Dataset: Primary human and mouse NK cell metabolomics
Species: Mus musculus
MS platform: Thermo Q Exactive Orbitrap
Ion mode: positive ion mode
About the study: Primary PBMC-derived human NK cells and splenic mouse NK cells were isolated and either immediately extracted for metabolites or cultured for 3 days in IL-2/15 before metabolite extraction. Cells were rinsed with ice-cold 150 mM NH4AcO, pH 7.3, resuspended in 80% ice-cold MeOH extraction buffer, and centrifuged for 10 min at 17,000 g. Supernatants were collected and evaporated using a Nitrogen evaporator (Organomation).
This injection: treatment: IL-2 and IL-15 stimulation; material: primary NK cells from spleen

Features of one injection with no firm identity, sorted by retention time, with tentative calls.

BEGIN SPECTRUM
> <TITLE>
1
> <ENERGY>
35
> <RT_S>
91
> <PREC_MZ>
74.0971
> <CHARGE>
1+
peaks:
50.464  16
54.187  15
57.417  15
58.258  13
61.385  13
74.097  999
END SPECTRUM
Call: Composition C4H12N+; not identified further. May be an in-source fragment.

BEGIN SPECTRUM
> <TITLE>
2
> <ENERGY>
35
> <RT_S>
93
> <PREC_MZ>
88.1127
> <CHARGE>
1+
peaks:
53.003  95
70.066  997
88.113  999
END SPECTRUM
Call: Composition C5H14N+; not identified further.

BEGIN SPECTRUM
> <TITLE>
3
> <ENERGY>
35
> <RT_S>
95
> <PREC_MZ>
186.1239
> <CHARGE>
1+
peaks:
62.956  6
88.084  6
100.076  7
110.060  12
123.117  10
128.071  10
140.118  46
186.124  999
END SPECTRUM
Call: Mass differences fit CH2O2 to 140.118. Tentative formulas, best first: C8H16N3O2+ (67% of fragment height). The first would be C8H15N3O2 as [M+H]+. If C8H16N3O2+: main product ions: 140.118 C7H14N3+, 128.071 C6H10NO2+, 110.060 C6H8NO+, 100.076 C5H10NO+.

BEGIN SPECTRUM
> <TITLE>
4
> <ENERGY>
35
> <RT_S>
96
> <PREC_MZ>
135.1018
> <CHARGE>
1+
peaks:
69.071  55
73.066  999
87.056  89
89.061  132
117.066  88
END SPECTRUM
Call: Tentatively 2-(2-Ethoxyethoxy)ethanol, CCOCCOCCO (C6H14O3, [M+H]+). Class: Organooxygen compounds.
Candidates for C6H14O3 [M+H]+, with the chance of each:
- 2-(2-Ethoxyethoxy)ethanol, CCOCCOCCO: 0.53
- not listed: 0.47
Peaks:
- 89.061 = C4H9O2+
- 73.066 = C4H9O+
- 69.071 = C5H9+

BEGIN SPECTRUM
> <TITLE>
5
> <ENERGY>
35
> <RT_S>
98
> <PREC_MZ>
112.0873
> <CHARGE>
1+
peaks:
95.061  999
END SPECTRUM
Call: [M+H]+ of C5H9N3, probably Histamine, NCCc1c[nH]cn1. Class: Organonitrogen compounds. This scan alone may not settle the call.
Candidates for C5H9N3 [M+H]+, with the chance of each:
- Histamine, NCCc1c[nH]cn1: 0.90
- not listed: 0.10
Peaks:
- 95.061 = C5H7N2+

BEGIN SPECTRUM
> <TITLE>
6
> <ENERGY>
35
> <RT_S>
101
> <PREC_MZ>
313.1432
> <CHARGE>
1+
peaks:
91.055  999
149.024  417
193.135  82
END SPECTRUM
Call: [M+H]+ of C19H20O4; probably Benzyl butyl phthalate, CCCCOC(=O)c1ccccc1C(=O)OCc1ccccc1 or a near isomer. Class: Benzene and substituted derivatives.
Candidates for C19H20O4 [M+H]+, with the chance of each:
- Benzyl butyl phthalate, CCCCOC(=O)c1ccccc1C(=O)OCc1ccccc1: 0.86
- not listed: 0.14
Peaks:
- 149.024 = C8H5O3+
- 91.055 = C7H7+

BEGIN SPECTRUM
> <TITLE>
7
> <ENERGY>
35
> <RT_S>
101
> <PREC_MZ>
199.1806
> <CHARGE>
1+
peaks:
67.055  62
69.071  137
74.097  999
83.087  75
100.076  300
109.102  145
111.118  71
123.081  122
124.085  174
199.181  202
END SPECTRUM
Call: C11H23N2O+; most likely C11H22N2O as [M+H]+. No structure assigned. Class: Organic carbonic acids and derivatives. The spectrum may be mixed.
Candidates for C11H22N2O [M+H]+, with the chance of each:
- 3-cyclohexyl-1,1-diethylurea, CCN(CC)C(=O)NC1CCCCC1: 0.11
- not listed: 0.89
Peaks:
- 199.181 = C11H23N2O+ (precursor)
- 111.118 = C8H15+
- 109.102 = C8H13+
- 100.076 = C5H10NO+
- 83.087 = C6H11+
- 74.097 = C4H12N+
- 69.071 = C5H9+
- 67.055 = C5H7+

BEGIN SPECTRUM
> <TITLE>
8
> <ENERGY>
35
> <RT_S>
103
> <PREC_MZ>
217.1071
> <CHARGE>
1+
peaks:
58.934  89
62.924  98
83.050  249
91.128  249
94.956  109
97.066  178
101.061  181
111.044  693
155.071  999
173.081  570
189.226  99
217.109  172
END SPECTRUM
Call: C10H17O5+; most likely C10H16O5 as [M+H]+. No structure assigned.
Candidates, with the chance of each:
- Lactone G (AA-DEG), O=C1CCCCC(=O)OCCOCCO1 as [M+H]+: 0.30
- bis(2-hydroxyethyl) hexanedioate, O=C(CCCCC(=O)OCCO)OCCO as [M+H-H2O]+: 0.17
- not listed: 0.53
Peaks:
- 217.109 = C10H17O5+ (precursor)
- 173.081 = C8H13O4+
- 155.071 = C8H11O3+
- 111.044 = C6H7O2+
- 101.061 = C5H9O2+
- 97.066 = C6H9O+
- 83.050 = C5H7O+

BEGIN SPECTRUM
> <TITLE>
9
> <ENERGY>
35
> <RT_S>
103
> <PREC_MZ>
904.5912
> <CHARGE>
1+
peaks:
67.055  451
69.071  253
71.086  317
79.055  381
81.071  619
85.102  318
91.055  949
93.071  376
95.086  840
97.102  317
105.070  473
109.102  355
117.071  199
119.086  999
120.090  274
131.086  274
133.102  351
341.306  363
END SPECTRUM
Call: Likely the lipid PI 38:4 (C47H83O13P, [M+NH4]+).
Peaks:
- 341.306 = C21H41O3+
- 133.102 = C10H13+
- 131.086 = C10H11+
- 119.086 = C9H11+
- 117.071 = C9H9+
- 109.102 = C8H13+
- 105.070 = C8H9+
- 97.102 = C7H13+
- 95.086 = C7H11+
- 93.071 = C7H9+
- 91.055 = C7H7+
- 85.102 = C6H13+
- 81.071 = C6H9+
- 79.055 = C6H7+
- 71.086 = C5H11+
- 69.071 = C5H9+
- 67.055 = C5H7+

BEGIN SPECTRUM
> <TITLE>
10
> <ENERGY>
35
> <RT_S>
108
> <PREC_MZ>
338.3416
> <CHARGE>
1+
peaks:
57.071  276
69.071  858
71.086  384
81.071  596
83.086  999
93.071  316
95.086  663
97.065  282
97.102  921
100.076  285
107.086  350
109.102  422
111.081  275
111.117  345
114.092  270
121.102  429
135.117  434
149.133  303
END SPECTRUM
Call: C22H44NO+; most likely C22H43NO as [M+H]+. No structure assigned. Class: Fatty Acyls.
Peaks:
- 149.133 = C11H17+
- 135.117 = C10H15+
- 121.102 = C9H13+
- 114.092 = C6H12NO+
- 111.117 = C8H15+
- 111.081 = C7H11O+
- 109.102 = C8H13+
- 107.086 = C8H11+
- 100.076 = C5H10NO+
- 97.102 = C7H13+
- 97.065 = C6H9O+
- 95.086 = C7H11+
- 93.071 = C7H9+
- 83.086 = C6H11+
- 81.071 = C6H9+
- 71.086 = C5H11+
- 69.071 = C5H9+
- 57.071 = C4H9+

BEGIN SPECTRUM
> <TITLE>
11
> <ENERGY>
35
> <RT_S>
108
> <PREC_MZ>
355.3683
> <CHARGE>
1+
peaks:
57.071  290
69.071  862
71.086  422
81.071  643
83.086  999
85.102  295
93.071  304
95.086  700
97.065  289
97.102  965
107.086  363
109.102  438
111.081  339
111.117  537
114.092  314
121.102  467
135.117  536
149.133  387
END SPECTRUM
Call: A weak lead: FA 22:1 amide, C22H43NO, [M+NH4]+.
Peaks:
- 149.133 = C11H17+
- 135.117 = C10H15+
- 121.102 = C9H13+
- 114.092 = C6H12NO+
- 111.117 = C8H15+
- 111.081 = C7H11O+
- 109.102 = C8H13+
- 107.086 = C8H11+
- 97.102 = C7H13+
- 97.065 = C6H9O+
- 95.086 = C7H11+
- 93.071 = C7H9+
- 85.102 = C6H13+
- 83.086 = C6H11+
- 81.071 = C6H9+
- 71.086 = C5H11+
- 69.071 = C5H9+
- 57.071 = C4H9+

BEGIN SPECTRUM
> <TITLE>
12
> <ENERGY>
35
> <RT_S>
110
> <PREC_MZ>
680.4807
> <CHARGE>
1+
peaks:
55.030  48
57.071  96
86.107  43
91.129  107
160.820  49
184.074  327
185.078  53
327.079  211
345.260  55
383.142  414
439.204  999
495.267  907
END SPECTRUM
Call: Best ion formula, uncertain: C42H67NO4P+.
Peaks:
- 495.267 = C30H40O4P+
- 439.204 = C26H32O4P+
- 383.142 = C22H24O4P+
- 184.074 = C5H15NO4P+
- 57.071 = C4H9+

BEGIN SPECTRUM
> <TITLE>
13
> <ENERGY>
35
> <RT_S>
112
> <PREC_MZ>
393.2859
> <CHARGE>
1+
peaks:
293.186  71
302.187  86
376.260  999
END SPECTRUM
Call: Tentatively CC(C)(C)C(=O)Nc1cc(NC(=O)C(C)(C)C)cc(NC(=O)C(C)(C)C)c1 (C21H33N3O3, [M+NH4]+). Class: Benzene and substituted derivatives.
Candidates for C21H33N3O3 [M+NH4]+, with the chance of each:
- CC(C)(C)C(=O)Nc1cc(NC(=O)C(C)(C)C)cc(NC(=O)C(C)(C)C)c1: 0.65
- N-[3,5-bis(2-methylbutanoylamino)phenyl]-2-methylbutanamide, CCC(C)C(=O)Nc1cc(NC(=O)C(C)CC)cc(NC(=O)C(C)CC)c1: 0.05
- not listed: 0.30
Peaks:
- 376.260 = C21H34N3O3+
- 293.186 = C16H25N2O3+

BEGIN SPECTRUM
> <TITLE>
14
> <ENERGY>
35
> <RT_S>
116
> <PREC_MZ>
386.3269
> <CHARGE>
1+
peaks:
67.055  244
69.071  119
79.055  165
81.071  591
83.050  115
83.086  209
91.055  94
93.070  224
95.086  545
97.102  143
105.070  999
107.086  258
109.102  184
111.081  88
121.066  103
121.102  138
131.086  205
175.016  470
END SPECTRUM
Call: Best ion formula, uncertain: C22H44NO4+. This scan alone may not settle the call.
Peaks:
- 131.086 = C10H11+
- 121.102 = C9H13+
- 121.066 = C8H9O+
- 111.081 = C7H11O+
- 109.102 = C8H13+
- 107.086 = C8H11+
- 105.070 = C8H9+
- 97.102 = C7H13+
- 95.086 = C7H11+
- 93.070 = C7H9+
- 91.055 = C7H7+
- 83.086 = C6H11+
- 83.050 = C5H7O+
- 81.071 = C6H9+
- 79.055 = C6H7+
- 69.071 = C5H9+
- 67.055 = C5H7+

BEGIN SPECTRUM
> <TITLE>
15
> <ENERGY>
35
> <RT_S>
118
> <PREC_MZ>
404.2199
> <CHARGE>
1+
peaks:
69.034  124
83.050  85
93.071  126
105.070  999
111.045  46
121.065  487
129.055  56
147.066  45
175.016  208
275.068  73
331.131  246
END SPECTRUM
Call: Tentative formulas, best first: C19H35NO6P+ (100% of fragment height); C21H30N3O5+ (100% of fragment height). The spectrum may be mixed.

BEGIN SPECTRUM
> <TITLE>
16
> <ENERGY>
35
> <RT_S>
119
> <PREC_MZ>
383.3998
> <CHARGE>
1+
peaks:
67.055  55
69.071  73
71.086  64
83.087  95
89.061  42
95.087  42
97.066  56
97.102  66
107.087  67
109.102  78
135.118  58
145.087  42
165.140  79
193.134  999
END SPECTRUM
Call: Tentative formulas, best first: C24H51N2O+ (83% of fragment height). The first would be C24H50N2O as [M+H]+. If C24H51N2O+: peaks explained: 135.118 C10H15+, 109.102 C8H13+, 107.087 C8H11+, 97.102 C7H13+, 97.066 C6H9O+, 95.087 C7H11+, 83.087 C6H11+, 71.086 C5H11+, 69.071 C5H9+, 67.055 C5H7+.

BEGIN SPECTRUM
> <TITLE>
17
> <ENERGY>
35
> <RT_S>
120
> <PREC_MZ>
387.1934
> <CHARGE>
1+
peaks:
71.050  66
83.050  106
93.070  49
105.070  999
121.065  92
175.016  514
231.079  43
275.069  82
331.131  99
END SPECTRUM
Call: Tentative formulas, best first: C19H32O6P+ (100% of fragment height); C21H27N2O5+ (100% of fragment height).

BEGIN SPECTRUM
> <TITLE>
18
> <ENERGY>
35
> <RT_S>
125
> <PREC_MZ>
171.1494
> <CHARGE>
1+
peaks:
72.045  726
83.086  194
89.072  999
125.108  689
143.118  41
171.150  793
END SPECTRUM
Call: Tentatively 3-Cyclohexyl-1,1-dimethylurea, CN(C)C(=O)NC1CCCCC1 or a related isomer (C9H18N2O, [M+H]+).
Candidates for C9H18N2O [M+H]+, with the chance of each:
- 3-Cyclohexyl-1,1-dimethylurea, CN(C)C(=O)NC1CCCCC1: 0.32
- not listed: 0.68
Peaks:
- 171.150 = C9H19N2O+ (precursor)
- 143.118 = C7H15N2O+
- 125.108 = C7H13N2+
- 89.072 = C3H9N2O+
- 83.086 = C6H11+
- 72.045 = C3H6NO+

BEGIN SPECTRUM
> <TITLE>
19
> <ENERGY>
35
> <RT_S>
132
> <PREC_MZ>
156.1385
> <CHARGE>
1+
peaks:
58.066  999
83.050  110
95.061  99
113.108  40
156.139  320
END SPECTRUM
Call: [M+H]+ of C9H17NO, probably Triacetonamine, CC1(C)CC(=O)CC(C)(C)N1. Class: Piperidines.
Candidates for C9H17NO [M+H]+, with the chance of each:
- Triacetonamine, CC1(C)CC(=O)CC(C)(C)N1: 0.84
- not listed: 0.16
Peaks:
- 156.139 = C9H18NO+ (precursor)
- 83.050 = C5H7O+
- 58.066 = C3H8N+

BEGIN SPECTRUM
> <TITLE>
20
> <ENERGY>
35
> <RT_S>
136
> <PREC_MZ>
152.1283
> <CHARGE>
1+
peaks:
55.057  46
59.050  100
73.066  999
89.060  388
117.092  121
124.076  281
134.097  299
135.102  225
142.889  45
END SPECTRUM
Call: [M+NH4]+ of C6H14O3, probably 2-(2-Ethoxyethoxy)ethanol, CCOCCOCCO. Class: Organooxygen compounds.
Candidates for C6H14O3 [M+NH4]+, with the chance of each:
- 2-(2-Ethoxyethoxy)ethanol, CCOCCOCCO: 0.77
- not listed: 0.23
Peaks:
- 135.102 = C6H15O3+
- 117.092 = C6H13O2+
- 89.060 = C4H9O2+
- 73.066 = C4H9O+ from *CCOCC
- 59.050 = C3H7O+

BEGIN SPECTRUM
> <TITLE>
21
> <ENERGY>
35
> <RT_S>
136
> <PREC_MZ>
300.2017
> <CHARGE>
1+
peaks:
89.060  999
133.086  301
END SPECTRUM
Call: Best ion formula, uncertain: C12H30NO7+.
Candidates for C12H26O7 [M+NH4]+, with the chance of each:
- Hexaethylene glycol, OCCOCCOCCOCCOCCOCCO: 0.48
- not listed: 0.52
Peaks:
- 133.086 = C6H13O3+
- 89.060 = C4H9O2+

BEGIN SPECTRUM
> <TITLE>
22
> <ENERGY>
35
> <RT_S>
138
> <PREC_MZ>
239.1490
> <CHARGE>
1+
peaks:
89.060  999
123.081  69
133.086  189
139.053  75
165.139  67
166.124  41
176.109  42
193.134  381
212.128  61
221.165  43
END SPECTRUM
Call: Tentatively pentaethylene glycol, OCCOCCOCCOCCOCCO (C10H22O6, [M+H]+).
Candidates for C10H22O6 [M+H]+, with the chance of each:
- pentaethylene glycol, OCCOCCOCCOCCOCCO: 0.68
- not listed: 0.32
Peaks:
- 133.086 = C6H13O3+
- 123.081 = C8H11O+
- 89.060 = C4H9O2+

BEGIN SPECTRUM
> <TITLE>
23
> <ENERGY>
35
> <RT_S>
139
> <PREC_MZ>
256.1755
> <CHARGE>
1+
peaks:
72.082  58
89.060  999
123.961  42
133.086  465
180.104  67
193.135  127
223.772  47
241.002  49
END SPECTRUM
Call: Tentatively pentaethylene glycol, OCCOCCOCCOCCOCCO (C10H22O6, [M+NH4]+). Class: Organooxygen compounds.
Candidates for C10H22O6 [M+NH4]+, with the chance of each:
- pentaethylene glycol, OCCOCCOCCOCCOCCO: 0.54
- not listed: 0.46
Peaks:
- 133.086 = C6H13O3+
- 89.060 = C4H9O2+

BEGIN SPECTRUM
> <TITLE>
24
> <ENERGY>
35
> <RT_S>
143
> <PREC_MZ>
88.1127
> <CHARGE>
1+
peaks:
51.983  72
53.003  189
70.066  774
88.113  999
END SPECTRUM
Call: Best ion formula, uncertain: C5H14N+.

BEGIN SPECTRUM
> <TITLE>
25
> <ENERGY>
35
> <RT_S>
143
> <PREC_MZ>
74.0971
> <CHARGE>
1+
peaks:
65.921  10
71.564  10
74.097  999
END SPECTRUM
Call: Composition C4H12N+; not identified further. May be an in-source fragment.
